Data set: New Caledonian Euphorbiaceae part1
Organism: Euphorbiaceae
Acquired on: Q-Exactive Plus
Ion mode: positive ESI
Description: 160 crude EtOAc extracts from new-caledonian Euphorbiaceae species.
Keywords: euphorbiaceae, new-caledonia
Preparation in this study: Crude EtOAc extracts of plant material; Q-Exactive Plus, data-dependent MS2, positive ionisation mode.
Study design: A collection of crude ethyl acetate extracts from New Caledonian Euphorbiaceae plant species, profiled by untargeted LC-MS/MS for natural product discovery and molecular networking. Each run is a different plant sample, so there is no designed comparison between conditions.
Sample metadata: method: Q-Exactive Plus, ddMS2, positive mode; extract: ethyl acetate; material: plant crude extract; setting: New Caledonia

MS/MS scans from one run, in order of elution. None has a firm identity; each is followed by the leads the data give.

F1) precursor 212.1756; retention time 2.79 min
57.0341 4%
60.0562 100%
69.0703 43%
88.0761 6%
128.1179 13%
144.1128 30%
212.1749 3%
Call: Small ions: 144.1128 C6H14N3O+, 128.1179 C6H14N3+, 88.0761 C4H10NO+, 69.0703 C5H9+.

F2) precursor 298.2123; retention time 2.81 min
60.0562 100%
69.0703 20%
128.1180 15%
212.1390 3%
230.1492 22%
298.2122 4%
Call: Small ions: 128.1180 C6H14N3+, 69.0703 C5H9+.

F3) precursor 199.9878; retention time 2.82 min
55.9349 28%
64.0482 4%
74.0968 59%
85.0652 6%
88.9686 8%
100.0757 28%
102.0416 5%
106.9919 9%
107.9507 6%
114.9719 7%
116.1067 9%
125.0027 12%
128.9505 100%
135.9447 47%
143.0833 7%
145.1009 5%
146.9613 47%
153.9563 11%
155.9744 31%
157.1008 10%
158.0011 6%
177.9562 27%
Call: Probably not a sample metabolite as such: iron adduct ion, FeC5H8N2O3+.

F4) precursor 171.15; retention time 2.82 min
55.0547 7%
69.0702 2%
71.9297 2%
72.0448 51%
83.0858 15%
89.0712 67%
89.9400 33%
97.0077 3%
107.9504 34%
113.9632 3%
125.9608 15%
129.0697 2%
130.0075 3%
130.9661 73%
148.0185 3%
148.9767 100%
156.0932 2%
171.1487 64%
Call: Small ions: 89.0712 C3H9N2O+, 83.0858 C6H11+, 72.0448 C3H6NO+, 55.0547 C4H7+.

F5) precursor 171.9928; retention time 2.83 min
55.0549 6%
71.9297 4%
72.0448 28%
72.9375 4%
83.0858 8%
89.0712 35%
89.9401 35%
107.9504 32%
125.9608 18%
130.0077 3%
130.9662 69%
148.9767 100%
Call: Reads as inorganic or metal-containing ion.

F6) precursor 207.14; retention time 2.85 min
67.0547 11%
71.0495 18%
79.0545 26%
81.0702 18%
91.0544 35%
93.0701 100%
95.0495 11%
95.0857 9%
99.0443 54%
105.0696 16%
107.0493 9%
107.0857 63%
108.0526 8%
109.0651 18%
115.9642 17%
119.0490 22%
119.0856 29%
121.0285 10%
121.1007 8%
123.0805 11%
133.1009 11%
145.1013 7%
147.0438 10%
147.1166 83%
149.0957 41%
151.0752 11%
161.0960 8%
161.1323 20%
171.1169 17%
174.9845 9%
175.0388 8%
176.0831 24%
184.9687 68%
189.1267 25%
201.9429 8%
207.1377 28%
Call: Small ions: 145.1013 C11H13+, 119.0856 C9H11+, 109.0651 C7H9O+, 107.0857 C8H11+, 107.0493 C7H7O+, 99.0443 C5H7O2+, 95.0857 C7H11+, 95.0495 C6H7O+, 93.0701 C7H9+, 91.0544 C7H7+, 81.0702 C6H9+, 79.0545 C6H7+, 71.0495 C4H7O+, 67.0547 C5H7+.

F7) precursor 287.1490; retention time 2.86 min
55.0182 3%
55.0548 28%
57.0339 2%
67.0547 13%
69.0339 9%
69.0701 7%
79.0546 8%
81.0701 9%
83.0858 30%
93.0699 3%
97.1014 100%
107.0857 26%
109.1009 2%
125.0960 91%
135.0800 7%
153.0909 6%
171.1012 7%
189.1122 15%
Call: Small ions: 107.0857 C8H11+, 97.1014 C7H13+, 83.0858 C6H11+, 81.0701 C6H9+, 79.0546 C6H7+, 69.0701 C5H9+, 69.0339 C4H5O+, 67.0547 C5H7+, 55.0548 C4H7+.

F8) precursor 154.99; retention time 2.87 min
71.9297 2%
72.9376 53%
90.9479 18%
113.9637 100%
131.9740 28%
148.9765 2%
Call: Reads as inorganic or metal-containing ion.

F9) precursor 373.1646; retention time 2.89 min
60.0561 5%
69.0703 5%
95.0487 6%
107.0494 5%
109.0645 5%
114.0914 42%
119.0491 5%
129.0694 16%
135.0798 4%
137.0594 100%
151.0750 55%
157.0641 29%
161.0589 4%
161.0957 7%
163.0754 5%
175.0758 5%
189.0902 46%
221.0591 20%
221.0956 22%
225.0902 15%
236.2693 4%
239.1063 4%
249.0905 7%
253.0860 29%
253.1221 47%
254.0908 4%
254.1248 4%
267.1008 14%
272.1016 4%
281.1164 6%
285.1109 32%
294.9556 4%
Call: Small ions: 129.0694 C10H9+, 69.0703 C5H9+.

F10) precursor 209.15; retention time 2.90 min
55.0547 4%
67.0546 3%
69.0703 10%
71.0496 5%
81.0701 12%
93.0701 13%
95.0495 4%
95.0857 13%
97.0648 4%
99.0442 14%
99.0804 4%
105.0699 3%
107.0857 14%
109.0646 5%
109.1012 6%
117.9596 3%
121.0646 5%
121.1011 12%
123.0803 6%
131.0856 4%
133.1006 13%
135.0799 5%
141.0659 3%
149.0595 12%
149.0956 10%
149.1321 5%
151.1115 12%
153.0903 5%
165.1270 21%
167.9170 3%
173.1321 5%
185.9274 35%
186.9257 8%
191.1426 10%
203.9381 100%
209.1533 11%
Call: Small ions: 69.0703 C5H9+.

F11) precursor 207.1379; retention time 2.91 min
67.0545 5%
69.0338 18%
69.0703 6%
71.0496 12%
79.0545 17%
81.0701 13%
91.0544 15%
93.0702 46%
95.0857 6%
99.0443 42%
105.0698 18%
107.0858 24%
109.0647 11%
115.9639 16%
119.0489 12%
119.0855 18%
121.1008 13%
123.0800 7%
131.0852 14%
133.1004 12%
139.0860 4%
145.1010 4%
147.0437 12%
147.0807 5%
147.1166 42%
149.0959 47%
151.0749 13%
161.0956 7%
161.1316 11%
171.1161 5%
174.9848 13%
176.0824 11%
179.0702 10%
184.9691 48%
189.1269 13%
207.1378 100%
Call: Small ions: 147.1166 C11H15+, 145.1010 C11H13+, 131.0852 C10H11+, 119.0855 C9H11+, 107.0858 C8H11+, 105.0698 C8H9+, 99.0443 C5H7O2+, 95.0857 C7H11+, 93.0702 C7H9+, 91.0544 C7H7+, 81.0701 C6H9+, 79.0545 C6H7+, 71.0496 C4H7O+, 69.0703 C5H9+, 69.0338 C4H5O+, 67.0545 C5H7+.

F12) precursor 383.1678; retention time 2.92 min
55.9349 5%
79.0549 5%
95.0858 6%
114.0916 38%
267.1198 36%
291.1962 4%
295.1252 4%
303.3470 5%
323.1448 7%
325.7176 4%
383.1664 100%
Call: Small ions: 114.0916 C6H12NO+, 95.0858 C7H11+, 79.0549 C6H7+.

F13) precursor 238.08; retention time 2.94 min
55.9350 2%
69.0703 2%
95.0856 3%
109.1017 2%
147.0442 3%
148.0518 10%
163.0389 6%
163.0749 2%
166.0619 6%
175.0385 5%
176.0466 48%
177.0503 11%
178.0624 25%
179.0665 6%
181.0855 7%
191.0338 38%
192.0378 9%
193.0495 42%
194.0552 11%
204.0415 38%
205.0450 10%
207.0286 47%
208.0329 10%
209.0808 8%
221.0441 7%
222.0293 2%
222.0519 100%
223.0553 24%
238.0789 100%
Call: Tentative composition C12H13O5+. The selected precursor is its M+1 isotope peak.

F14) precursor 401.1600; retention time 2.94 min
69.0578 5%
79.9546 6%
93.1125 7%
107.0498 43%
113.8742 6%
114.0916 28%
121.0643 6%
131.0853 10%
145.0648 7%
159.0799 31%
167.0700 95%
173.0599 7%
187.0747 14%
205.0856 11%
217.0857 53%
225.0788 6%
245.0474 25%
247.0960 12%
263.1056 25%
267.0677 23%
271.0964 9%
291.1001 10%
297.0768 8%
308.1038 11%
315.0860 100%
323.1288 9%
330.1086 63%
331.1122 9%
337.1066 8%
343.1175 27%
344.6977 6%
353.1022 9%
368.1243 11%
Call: Small ions: 131.0853 C10H11+, 114.0916 C6H12NO+, 107.0498 C7H7O+.

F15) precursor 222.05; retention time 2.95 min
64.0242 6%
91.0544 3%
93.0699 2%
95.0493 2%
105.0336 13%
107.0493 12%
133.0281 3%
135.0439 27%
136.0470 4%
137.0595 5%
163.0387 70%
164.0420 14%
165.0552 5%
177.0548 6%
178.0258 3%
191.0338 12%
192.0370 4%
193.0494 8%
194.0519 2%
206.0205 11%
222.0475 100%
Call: Unknown.

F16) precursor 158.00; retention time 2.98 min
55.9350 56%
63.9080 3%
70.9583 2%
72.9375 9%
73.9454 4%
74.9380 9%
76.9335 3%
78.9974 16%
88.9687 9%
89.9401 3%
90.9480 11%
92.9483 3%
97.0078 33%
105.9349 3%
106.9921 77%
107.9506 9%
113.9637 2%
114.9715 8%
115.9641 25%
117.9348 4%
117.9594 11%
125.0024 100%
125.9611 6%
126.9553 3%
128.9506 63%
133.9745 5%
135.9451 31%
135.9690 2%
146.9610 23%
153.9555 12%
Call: Reads as inorganic or metal-containing ion.
